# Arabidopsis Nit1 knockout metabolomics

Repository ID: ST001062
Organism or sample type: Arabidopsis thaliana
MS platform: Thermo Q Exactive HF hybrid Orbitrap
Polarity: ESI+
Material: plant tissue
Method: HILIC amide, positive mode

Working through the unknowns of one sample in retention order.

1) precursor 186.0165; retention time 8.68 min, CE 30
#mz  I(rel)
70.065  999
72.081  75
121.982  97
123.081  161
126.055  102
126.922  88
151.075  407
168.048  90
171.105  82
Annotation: Likely glutamic acid, NC(CCC(=O)O)C(=O)O (C5H9NO4, [M+K]+). Another ion of the same compound would help confirm this. Confidence 0.86.

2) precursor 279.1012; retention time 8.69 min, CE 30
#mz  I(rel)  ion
88.039  140  C3H6NO2+
147.048  747  C6H11O2S+
187.071  184  C7H11N2O4+ (C3H8OS lost)
195.077  111  C9H11N2O3+ (CH8O2S lost)
197.092  171  C9H13N2O3+ (CH6O2S lost)
213.087  365  C9H13N2O4+ (CH6OS lost)
215.103  999  C9H15N2O4+ (CH4OS lost)
234.079  117  C9H16NO4S+ (CH3NO lost)
261.089  382
279.101  916  C10H19N2O5S+ precursor
Annotation: Ion C10H19N2O5S+, likely [M+H]+ of C10H18N2O5S; structure open. Confidence 0.76.

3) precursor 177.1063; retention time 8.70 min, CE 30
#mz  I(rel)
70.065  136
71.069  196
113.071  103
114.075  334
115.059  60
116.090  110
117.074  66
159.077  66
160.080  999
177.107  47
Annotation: The ion is C6H14N3O3+. The selected precursor is its M+1 isotope peak.

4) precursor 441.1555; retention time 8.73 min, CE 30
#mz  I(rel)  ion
61.011  20
97.029  62  C5H5O2+
98.060  217  C5H8NO+
136.062  426  C5H6N5+
144.066  999  C6H10NO3+
145.032  42  C6H9O2S+
163.042  30
250.094  204  C10H12N5O3+
298.097  409  C11H16N5O3S+
Annotation: Tentatively CC(=O)NC(CC[S+](C)CC1OC(n2cnc3c(N)ncnc32)C(O)C1O)C(=O)O (C17H25N6O6S, [M]+). Likely class: 5'-deoxyribonucleosides. Confidence 0.68.
Ranked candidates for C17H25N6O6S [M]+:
CC(=O)NC(CC[S+](C)CC1OC(n2cnc3c(N)ncnc32)C(O)C1O)C(=O)O 0.68
C[S+](CCCC(=O)NCC(=O)O)CC1OC(n2cnc3c(N)ncnc32)C(O)C1O (in silico) 0.03
something else 0.29

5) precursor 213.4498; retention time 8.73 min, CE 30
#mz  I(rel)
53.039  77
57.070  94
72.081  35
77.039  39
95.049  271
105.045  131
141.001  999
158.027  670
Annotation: No formula scored well. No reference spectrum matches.

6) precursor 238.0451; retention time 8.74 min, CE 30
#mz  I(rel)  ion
115.037  11
145.998  14
176.993  108  C3H7NaO5P+ (C2H7NO lost)
195.003  999  C3H9NaO6P+ (C2H5N lost)
238.045  185  C5H14NNaO6P+ precursor
Annotation: Tentatively glycerol-3-phosphoethanolamine, NCCOP(=O)(O)OCC(O)CO (C5H14NO6P, [M+Na]+). Confidence 0.61.
Ranked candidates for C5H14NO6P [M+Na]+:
glycerol-3-phosphoethanolamine, NCCOP(=O)(O)OCC(O)CO 0.61
something else 0.39

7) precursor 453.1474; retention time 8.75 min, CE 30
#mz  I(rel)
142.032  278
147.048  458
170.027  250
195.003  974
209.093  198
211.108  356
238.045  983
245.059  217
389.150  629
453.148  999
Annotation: No formula scored well. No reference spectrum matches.

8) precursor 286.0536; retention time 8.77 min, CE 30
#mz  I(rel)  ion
85.028  20  C4H5O2+
124.039  217  C6H6NO2+
127.039  5
185.092  8
196.022  32  C6H7NNaO5+ (C3H6O3 lost)
226.032  61  C7H9NNaO6+ (C2H4O2 lost)
250.032  22
268.043  194  C9H11NNaO7+ (H2O lost)
286.054  999  C9H13NNaO8+ precursor
Annotation: Ion C9H13NNaO8+, likely [M+Na]+ of C9H13NO8; structure open. Confidence 0.88.

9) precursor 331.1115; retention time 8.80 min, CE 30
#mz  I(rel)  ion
151.048  383  C5H8N2NaO2+
152.032  314  C5H7NNaO3+
169.059  999  C5H10N2NaO3+
185.043  15
331.112  454  C11H20N2NaO8+ precursor
Annotation: Ion formula probably C11H20N2NaO8+. Confidence 0.81.

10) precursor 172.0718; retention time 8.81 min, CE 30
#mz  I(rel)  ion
70.065  111  C4H8N+
100.040  40  C4H6NO2+ (C2H4N2O lost)
113.115  66
114.091  71
115.095  62
126.103  52
128.034  55  C5H6NO3+ (CH4N2 lost)
145.060  53  C5H9N2O3+ (HCN lost)
155.045  363  C6H7N2O3+ (NH3 lost)
172.072  999  C6H10N3O3+ precursor
Annotation: Ion C6H10N3O3+, likely [M+H]+ of C6H9N3O3; structure open. Confidence 0.88.

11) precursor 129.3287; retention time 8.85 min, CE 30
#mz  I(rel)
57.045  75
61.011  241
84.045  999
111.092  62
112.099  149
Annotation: No formula scored well. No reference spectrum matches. The spectrum may be mixed.

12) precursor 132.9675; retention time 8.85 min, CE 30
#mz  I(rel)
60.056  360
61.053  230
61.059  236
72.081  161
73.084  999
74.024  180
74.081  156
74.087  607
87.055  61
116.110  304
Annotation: No formula scored well. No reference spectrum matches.

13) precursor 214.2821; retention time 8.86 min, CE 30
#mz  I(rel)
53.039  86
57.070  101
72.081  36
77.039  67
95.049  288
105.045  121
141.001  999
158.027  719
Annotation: No formula scored well. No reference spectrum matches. The spectrum may be mixed.

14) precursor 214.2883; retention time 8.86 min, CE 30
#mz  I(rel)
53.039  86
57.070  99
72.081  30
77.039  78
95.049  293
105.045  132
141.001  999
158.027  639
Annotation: No formula scored well. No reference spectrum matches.

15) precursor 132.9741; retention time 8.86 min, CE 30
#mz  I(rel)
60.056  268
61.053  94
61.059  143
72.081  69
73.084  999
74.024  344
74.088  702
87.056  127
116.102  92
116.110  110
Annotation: No formula scored well. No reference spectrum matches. The spectrum may be mixed.

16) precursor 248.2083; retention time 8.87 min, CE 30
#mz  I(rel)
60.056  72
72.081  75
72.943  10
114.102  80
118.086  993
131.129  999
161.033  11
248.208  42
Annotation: Ranked ion formulas (unconfirmed): C10H26N5O2+, score 0.73. Top candidate: [M+H]+ of C10H25N5O2. Assuming C10H26N5O2+: main product ions: 131.129 C5H15N4+, 118.086 C5H12NO2+, 114.102 C5H12N3+, 72.081 C4H10N+. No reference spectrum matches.

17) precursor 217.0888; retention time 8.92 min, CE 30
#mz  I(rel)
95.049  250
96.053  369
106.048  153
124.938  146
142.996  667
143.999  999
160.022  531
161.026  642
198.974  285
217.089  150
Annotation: Reads as magnesium adduct ion (MgC4H16N3O4Na+). Confidence 0.55.

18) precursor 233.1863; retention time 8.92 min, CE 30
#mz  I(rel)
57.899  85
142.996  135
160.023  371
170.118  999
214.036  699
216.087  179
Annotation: Ion formula probably C11H25N2O3+.

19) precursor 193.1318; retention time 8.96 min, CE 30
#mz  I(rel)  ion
58.066  56  C3H8N+
59.073  68
60.081  83  C3H10N+
70.065  259  C4H8N+
107.960  16
112.087  70
124.076  68  C7H10NO+ (C2H8NNa lost)
170.129  18
175.119  52
193.132  999  C9H18N2NaO+ precursor
Annotation: Ion formula probably C9H18N2NaO+. Another ion of the same compound would help confirm this. Confidence 0.80.

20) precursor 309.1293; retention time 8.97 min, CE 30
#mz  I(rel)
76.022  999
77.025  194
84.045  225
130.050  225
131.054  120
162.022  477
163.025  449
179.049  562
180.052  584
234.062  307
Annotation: The ion is C11H21N2O8+. The spectrum may be mixed.

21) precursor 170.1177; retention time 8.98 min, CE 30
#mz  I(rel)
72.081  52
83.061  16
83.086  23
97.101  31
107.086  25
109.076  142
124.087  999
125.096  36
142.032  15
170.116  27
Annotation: Ion formula probably C9H16NO2+. The spectrum may be mixed.

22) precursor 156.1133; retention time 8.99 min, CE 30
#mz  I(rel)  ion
72.081  731  C4H10N+ (C3H4N2O lost)
82.065  46  C5H8N+ (C2H6N2O lost)
84.081  137  C5H10N+ (C2H4N2O lost)
85.076  999  C4H9N2+ (C3H5NO lost)
110.060  48  C6H8NO+ (CH6N2 lost)
110.071  156  C5H8N3+ (C2H6O lost)
111.092  974  C6H11N2+ (CH3NO lost)
112.076  55  C6H10NO+ (CH4N2 lost)
128.071  63
156.114  156  C7H14N3O+ precursor
Annotation: Ion C7H14N3O+, likely [M+H]+ of C7H13N3O; structure open. Likely class: Carboxylic acids and derivatives. Confidence 0.70. The spectrum may be mixed.

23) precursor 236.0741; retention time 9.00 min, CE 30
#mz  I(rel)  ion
70.065  682  C4H8N+
78.032  52
125.124  50
141.001  121  C6H5O2S+ (C6H9N lost)
219.011  73
219.048  999  C12H11O2S+ (NH3 lost)
Annotation: Ion formula probably C12H14NO2S+. Confidence 0.66.

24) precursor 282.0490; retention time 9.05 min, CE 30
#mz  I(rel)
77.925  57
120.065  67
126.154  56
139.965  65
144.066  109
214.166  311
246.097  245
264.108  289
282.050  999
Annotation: The ion is C9H13KN3O5+. Another ion of the same compound would help confirm this.

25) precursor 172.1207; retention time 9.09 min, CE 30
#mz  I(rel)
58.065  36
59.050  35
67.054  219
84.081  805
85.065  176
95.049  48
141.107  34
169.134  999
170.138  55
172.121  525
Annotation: No formula scored well. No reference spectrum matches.

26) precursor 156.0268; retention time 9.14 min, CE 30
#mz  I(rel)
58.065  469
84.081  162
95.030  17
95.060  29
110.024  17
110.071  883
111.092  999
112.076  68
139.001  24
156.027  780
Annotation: Ion formula probably C4H7NNaO4+. Some main peaks are unassigned, so the spectrum may be mixed.

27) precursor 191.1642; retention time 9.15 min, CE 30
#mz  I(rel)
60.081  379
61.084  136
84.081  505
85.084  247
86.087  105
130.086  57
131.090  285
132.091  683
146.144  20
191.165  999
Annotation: Neutral losses: C3H9N to 132.091. No formula scored well. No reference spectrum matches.

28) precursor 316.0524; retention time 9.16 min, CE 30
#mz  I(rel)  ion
69.034  74  C4H5O+
73.029  104  C3H5O2+
85.029  539  C4H5O2+
97.029  134  C5H5O2+
127.039  199  C6H7O3+
136.973  263
145.050  154  C6H9O4+
153.999  999  C3H8NO2S2+
196.010  108  C5H10NO3S2+
316.052  529  C9H18NO7S2+ precursor
Annotation: Tentatively NC(CSSC1OC(CO)C(O)C(O)C1O)C(=O)O (C9H17NO7S2, [M+H]+). Confidence 0.62.
Ranked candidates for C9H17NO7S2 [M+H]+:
NC(CSSC1OC(CO)C(O)C(O)C1O)C(=O)O 0.62
something else 0.38

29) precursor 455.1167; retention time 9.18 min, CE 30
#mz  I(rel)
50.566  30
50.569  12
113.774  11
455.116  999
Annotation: The ion is C15H28KO13+. Another ion of the same compound would help confirm this.

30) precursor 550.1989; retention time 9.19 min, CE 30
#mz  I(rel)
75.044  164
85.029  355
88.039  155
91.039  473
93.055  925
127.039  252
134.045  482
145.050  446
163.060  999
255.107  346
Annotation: By mass alone: 163.060 C6H11O5+, 145.050 C6H9O4+, 127.039 C6H7O3+, 93.055 C3H9O3+, 91.039 C3H7O3+, 88.039 C3H6NO2+, 85.029 C4H5O2+, 75.044 C3H7O2+. Commonly read as 163.060 (hexose oxonium), though other structures fit. No formula scored well. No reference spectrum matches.

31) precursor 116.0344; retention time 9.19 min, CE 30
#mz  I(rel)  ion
63.379  15
70.065  315
74.024  999  C2H4NO2+ (C2H2O lost)
112.668  15
Annotation: The ion is C4H6NO3+. Confidence 1.00.
Ranked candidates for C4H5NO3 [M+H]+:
3-aminooxolane-2,5-dione, NC1CC(=O)OC1=O 0.22
4-oxoazetidine-2-carboxylic acid, O=C1CC(C(=O)O)N1 0.05
something else 0.73

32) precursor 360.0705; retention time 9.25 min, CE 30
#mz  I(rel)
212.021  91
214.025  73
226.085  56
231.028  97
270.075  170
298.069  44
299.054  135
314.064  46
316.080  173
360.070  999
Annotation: Neutral losses: CO2 to 316.080, CH2O2 to 314.064, C5H7NO3 to 231.028. No formula scored well. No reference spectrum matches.

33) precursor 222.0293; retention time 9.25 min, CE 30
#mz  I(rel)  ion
51.068  18
58.065  229  C3H8N+
86.097  536  C5H12N+
162.956  685  C2H5KO4P+ (C3H9N lost)
180.839  20
222.030  999  C5H14KNO4P+ precursor
Annotation: Ion C5H14KNO4P+, likely [M+K]+ of C5H14NO4P; structure open. Confidence 0.81.
Ranked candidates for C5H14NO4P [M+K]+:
Phosphocholine, C[N+](C)(C)CCOP(=O)([O-])O 0.32
something else 0.68

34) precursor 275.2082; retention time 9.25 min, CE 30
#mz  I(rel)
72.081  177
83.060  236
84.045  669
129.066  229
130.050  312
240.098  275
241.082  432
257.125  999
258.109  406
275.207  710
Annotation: Ion formula probably C12H27N4O3+. Another ion of the same compound would help confirm this. The spectrum may be mixed.
